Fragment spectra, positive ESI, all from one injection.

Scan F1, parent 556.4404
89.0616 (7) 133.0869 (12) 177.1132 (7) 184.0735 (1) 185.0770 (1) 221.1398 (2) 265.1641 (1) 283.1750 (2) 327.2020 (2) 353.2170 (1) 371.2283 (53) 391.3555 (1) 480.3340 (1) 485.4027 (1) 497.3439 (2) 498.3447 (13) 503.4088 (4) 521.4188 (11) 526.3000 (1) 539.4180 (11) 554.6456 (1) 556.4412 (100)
[M+NH4]+ of C28H58O9; a weak lead is Octaethylene glycol monododecyl ether, CCCCCCCCCCCCOCCOCCOCCOCCOCCOCCOCCOCCO or something close to it. Likely class: Organooxygen compounds. Elutes at 1.6 min.
Ranked candidates for C28H58O9 [M+NH4]+: 60% Octaethylene glycol monododecyl ether, CCCCCCCCCCCCOCCOCCOCCOCCOCCOCCOCCOCCO; 3% CCCCCCCCCCC(C)OCCOCCOCCOCCOCCOCCOCCOCCO (in silico); 37% not listed
Fragment ions: m/z 556.4412 precursor; m/z 539.4180 C28H59O9+; m/z 371.2283 C16H35O9+; m/z 327.2020 C14H31O8+; m/z 177.1132 C8H17O4+; m/z 133.0869 C6H13O3+

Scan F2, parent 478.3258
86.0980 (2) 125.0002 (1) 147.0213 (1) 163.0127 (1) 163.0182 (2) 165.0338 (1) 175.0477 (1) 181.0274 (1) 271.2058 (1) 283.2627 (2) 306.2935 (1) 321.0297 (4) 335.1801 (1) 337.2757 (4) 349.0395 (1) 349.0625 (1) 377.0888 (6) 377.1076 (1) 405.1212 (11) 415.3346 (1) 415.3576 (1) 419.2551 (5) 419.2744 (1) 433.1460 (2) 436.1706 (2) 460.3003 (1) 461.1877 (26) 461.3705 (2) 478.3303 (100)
Best ion formula, uncertain: C24H49NO6P+. Another ion of the same compound would help confirm this. Elutes at 1.7 min.

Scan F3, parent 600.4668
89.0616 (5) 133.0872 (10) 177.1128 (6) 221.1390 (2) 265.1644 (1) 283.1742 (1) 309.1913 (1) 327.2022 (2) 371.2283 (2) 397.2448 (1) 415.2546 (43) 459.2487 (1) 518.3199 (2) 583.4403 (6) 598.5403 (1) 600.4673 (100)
[M+NH4]+ of C30H62O10; a weak lead is Polidocanol, CCCCCCCCCCCCOCCOCCOCCOCCOCCOCCOCCOCCOCCO or something close to it. Likely class: Organooxygen compounds. Elutes at 1.6 min.
Ranked candidates for C30H62O10 [M+NH4]+: 65% Polidocanol, CCCCCCCCCCCCOCCOCCOCCOCCOCCOCCOCCOCCOCCO; 3% CCCCCCCCCCC(C)OCCOCCOCCOCCOCCOCCOCCOCCOCCO (in silico); 32% not listed
Fragment ions: m/z 600.4673 precursor; m/z 583.4403 C30H63O10+; m/z 415.2546 C18H39O10+; m/z 371.2283 C16H35O9+; m/z 221.1390 C10H21O5+; m/z 177.1128 C8H17O4+; m/z 133.0872 C6H13O3+

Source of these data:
Run type: pooled QC
Method: positive mode
Dataset: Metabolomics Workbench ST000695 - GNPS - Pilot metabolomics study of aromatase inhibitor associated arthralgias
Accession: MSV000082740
